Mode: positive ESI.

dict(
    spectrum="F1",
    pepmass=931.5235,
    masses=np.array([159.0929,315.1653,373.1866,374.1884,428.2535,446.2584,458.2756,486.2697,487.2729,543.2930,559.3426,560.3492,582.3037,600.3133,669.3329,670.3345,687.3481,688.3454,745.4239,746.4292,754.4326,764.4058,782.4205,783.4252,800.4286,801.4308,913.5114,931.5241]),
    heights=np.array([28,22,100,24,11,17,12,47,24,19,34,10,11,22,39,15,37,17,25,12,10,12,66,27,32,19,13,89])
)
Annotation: [M+H]+ of C44H70N10O12; a weak lead is CC(C)CC(NC(=O)C(CC(C)C)NC(=O)C(CO)NC(=O)CNC(=O)CNC(=O)C(CC(C)C)NC(=O)C(Cc1c[nH]c2ccccc12)NC(=O)C(NC(=O)C(N)CO)C(C)C)C(=O)O or something close to it. Likely class: Polypeptides. Estimated probability 0.51. Elutes at 4.4 min.
Peaks:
931.5241 = precursor
913.5114 = C44H69N10O11+ loss of H2O

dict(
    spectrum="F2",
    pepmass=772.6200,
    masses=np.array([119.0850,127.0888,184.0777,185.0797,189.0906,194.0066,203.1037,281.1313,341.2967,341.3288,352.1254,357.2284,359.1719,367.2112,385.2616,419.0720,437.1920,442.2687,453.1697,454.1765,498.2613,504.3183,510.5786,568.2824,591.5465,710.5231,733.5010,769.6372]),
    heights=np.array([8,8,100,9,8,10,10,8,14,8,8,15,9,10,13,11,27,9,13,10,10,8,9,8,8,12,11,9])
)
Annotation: Tentative composition C44H87NO7P+. Much of the strong signal is not assigned to this ion. Elutes at 6.1 min.

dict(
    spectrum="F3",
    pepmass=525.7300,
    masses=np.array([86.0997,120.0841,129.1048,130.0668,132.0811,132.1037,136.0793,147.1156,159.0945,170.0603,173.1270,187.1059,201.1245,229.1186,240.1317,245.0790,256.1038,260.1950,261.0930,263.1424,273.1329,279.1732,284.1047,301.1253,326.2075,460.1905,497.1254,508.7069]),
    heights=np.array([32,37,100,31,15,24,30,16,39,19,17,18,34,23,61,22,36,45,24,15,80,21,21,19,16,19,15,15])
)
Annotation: Precursor loses NH3 to 508.7069. Low-mass fragments fit 132.0811 C9H10N+. Elutes at 3.7 min.

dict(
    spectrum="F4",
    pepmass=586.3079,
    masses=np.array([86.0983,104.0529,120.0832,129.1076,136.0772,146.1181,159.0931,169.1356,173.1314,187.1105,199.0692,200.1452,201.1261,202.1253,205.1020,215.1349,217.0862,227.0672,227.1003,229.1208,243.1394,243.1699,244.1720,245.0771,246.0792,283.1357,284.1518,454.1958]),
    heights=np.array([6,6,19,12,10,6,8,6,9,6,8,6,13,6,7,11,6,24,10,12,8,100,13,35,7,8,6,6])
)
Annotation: Tentative composition C26H44N5O10+. Estimated probability 0.67. Elutes at 3.8 min.
Peaks:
284.1518 = C15H18N5O+
245.0771 = C9H13N2O6+
243.1699 = C12H23N2O3+
243.1394 = C16H19O2+
229.1208 = C15H17O2+
227.0672 = C9H11N2O5+
217.0862 = C13H13O3+
205.1020 = C16H13+
201.1261 = C14H17O+
187.1105 = C13H15O+
173.1314 = C13H17+
146.1181 = C7H16NO2+

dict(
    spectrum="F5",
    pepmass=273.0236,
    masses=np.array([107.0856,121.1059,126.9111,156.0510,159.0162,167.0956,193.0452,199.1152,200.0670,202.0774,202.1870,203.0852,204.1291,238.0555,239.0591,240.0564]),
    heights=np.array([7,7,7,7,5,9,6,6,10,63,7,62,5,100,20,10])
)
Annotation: Candidate ion formulas, none certain: C16H11Cl2+ (46% of fragment height). Elutes at 4.3 min.

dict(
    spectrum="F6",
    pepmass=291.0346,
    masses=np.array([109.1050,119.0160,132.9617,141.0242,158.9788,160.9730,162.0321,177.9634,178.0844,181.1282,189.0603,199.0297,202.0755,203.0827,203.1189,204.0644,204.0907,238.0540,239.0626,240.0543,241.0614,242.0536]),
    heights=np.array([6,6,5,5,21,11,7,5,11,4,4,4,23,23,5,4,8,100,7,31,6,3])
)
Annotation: Likely metal adduct ion. Estimated probability 0.60. Elutes at 4.6 min.

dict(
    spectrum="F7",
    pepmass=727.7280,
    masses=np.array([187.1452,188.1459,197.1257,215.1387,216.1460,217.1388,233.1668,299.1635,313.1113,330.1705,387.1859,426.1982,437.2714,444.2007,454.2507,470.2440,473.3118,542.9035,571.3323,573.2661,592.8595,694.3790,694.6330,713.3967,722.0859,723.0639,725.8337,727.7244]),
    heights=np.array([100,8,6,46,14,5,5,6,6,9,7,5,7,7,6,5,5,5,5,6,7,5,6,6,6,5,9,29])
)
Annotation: Candidate ion formulas, none certain: C45H95N2O4+ (49% of fragment height). Elutes at 4.2 min.

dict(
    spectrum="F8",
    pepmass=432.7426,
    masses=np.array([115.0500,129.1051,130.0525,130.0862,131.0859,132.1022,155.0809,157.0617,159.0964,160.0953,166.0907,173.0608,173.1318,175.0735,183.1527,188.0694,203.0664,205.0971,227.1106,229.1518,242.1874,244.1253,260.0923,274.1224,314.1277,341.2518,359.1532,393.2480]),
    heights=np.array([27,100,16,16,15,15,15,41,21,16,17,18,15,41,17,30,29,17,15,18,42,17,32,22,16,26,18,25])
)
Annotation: Low-mass fragments fit 131.0859 C10H11+. Elutes at 3.7 min.

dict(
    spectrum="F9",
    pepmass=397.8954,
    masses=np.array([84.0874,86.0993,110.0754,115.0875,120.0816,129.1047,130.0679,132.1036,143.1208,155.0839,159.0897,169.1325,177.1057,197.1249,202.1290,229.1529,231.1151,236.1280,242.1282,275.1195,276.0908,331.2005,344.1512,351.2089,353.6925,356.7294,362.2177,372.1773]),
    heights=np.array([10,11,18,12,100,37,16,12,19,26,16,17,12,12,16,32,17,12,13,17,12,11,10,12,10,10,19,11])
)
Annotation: Low-mass fragments fit 115.0875 C5H11N2O+. Elutes at 3.6 min.

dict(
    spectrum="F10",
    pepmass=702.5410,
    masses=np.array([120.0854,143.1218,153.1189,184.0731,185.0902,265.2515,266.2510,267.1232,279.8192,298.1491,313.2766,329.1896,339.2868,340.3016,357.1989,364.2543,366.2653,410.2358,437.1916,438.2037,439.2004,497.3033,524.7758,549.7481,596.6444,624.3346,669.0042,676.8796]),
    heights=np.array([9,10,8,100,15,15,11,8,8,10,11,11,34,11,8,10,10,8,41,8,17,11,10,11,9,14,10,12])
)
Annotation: Tentative composition C39H77NO7P+. Estimated probability 0.58. Elutes at 6.1 min.
Peaks:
366.2653 = C21H36NO4+
340.3016 = C24H38N+
339.2868 = C21H39O3+
265.2515 = C18H33O+

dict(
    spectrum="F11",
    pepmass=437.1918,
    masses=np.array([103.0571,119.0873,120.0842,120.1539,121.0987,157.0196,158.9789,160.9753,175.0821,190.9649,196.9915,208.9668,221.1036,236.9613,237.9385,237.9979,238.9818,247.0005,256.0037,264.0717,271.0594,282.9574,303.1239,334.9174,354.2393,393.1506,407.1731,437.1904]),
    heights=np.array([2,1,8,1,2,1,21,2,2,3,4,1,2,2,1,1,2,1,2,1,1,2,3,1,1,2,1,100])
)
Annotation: Tentative composition C24H30NaO6+. A better scan would help confirm this. Elutes at 6.0 min.

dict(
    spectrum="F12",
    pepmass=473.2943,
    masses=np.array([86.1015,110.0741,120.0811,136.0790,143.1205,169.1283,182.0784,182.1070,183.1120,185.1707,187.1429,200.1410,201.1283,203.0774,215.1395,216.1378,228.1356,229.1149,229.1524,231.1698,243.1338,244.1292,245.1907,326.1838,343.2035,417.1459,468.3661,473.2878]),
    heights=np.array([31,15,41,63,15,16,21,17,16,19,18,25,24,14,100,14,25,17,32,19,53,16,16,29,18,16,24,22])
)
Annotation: Ion C22H41N4O7+, likely [M+H]+ of C22H40N4O7; structure open. A better scan would help confirm this. Estimated probability 0.81. Elutes at 3.7 min.
Peaks:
343.2035 = C20H27N2O3+ loss of C2H14N2O4
326.1838 = C19H24N3O2+ loss of C3H17NO5
245.1907 = C17H25O+
244.1292 = C10H18N3O4+
243.1338 = C11H19N2O4+
231.1698 = C11H23N2O3+
229.1524 = C11H21N2O3+
229.1149 = C5H17N4O6+
216.1378 = C14H18NO+
215.1395 = C10H19N2O3+
203.0774 = C6H11N4O4+
201.1283 = C14H17O+
200.1410 = C14H18N+
187.1429 = C9H19N2O2+
183.1120 = C9H15N2O2+
120.0811 = C8H10N+

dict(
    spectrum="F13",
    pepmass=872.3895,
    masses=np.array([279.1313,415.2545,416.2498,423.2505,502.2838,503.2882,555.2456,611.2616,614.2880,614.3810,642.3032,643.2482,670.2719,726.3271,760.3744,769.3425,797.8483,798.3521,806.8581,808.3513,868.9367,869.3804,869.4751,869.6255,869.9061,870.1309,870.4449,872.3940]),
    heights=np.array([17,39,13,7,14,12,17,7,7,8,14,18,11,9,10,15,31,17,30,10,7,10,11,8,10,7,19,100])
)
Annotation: Precursor loses C6H10O4 to 726.3271. Elutes at 3.8 min.

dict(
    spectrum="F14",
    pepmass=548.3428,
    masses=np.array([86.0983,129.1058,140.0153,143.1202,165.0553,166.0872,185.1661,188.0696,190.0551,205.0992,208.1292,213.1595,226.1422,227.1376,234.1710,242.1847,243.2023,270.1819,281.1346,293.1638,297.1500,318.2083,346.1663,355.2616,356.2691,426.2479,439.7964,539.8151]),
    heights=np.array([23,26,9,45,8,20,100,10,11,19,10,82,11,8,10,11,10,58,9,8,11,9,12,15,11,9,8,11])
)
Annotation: Tentative composition C28H46N5O6+. Estimated probability 0.57. Elutes at 4.3 min.
Peaks:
356.2691 = C22H34N3O+ loss of C6H12N2O5
346.1663 = C19H24NO5+
318.2083 = C19H28NO3+
293.1638 = C19H21N2O+
242.1847 = C12H24N3O2+
227.1376 = C11H19N2O3+
226.1422 = C12H20NO3+
213.1595 = C11H21N2O2+
208.1292 = C7H18N3O4+
205.0992 = C16H13+
188.0696 = C11H10NO2+
185.1661 = C10H21N2O+
166.0872 = C9H12NO2+
165.0553 = C9H9O3+

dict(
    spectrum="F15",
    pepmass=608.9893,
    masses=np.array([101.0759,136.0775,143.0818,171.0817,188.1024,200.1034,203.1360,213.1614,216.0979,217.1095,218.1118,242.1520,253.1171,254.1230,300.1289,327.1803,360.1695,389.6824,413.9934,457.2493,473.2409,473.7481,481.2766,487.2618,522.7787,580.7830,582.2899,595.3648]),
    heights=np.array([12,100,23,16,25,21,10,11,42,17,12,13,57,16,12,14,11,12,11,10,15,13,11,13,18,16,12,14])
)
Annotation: No confident match or formula. Elutes at 5.4 min.

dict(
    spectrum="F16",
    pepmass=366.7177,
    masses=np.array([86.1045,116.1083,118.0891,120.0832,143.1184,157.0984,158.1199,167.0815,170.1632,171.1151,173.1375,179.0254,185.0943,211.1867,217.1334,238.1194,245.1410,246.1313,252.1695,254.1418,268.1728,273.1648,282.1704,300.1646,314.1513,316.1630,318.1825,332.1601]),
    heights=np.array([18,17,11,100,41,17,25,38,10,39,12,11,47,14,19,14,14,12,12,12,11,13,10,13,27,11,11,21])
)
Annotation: Low-mass fragments fit 116.1083 C6H14NO+. Elutes at 4.2 min.

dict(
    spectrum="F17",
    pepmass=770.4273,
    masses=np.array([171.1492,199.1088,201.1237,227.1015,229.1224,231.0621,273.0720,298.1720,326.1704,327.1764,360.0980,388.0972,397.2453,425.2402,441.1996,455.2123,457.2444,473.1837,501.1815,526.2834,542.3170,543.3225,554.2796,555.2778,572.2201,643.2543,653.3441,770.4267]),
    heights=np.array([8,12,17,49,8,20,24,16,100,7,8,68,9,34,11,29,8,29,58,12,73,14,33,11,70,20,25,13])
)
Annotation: Ion C35H60N7O12+, likely [M+H]+ of C35H59N7O12; structure open. Estimated probability 0.86. Elutes at 3.8 min.
Peaks:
770.4267 = precursor
653.3441 = C30H49N6O10+ loss of C5H11NO2
572.2201 = C23H34N5O12+ loss of C12H26N2
501.1815 = C20H29N4O11+
298.1720 = C9H24N5O6+
229.1224 = C15H17O2+
201.1237 = C9H17N2O3+
199.1088 = C9H15N2O3+
171.1492 = C9H19N2O+

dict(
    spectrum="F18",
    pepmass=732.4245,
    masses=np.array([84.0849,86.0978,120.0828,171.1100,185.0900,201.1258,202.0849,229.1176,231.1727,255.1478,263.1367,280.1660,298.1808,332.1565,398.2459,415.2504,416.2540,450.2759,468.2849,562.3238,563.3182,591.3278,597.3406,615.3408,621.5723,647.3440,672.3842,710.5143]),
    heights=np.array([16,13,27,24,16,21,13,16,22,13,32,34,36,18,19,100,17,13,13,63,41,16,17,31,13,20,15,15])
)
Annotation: Ion C36H58N7O9+, likely [M+H]+ of C36H57N7O9; structure open. A better scan would help confirm this. Estimated probability 0.82. Elutes at 4.1 min.
Peaks:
647.3440 = C31H47N6O9+ loss of C5H11N
615.3408 = C32H47N4O8+ loss of C4H11N3O
591.3278 = C31H47N2O9+ loss of C5H11N5
280.1660 = C14H22N3O3+
255.1478 = C16H19N2O+
231.1727 = C16H23O+
201.1258 = C14H17O+
86.0978 = C5H12N+

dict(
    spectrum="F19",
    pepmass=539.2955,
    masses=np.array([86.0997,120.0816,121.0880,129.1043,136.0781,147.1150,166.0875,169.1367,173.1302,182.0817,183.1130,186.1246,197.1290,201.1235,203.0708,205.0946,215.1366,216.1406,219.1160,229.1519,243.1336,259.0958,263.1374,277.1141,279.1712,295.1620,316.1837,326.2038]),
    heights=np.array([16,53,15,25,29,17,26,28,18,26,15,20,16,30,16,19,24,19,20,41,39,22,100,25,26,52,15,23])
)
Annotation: No annotation. Elutes at 3.7 min.

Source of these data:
Organism or sample type: Homo sapiens
Instrument: maXis
Study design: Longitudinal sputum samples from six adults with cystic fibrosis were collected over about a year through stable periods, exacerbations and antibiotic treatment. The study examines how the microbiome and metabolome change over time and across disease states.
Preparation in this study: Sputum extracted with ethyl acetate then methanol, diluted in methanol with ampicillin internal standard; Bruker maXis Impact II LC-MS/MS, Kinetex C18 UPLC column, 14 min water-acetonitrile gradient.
Material: sputum
Clinical group: cystic fibrosis
Method: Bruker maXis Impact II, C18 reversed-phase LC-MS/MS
Extract: ethyl acetate and methanol
Project: Longitudinal CF Sputum Samples
Tags: Cystic Fibrosis
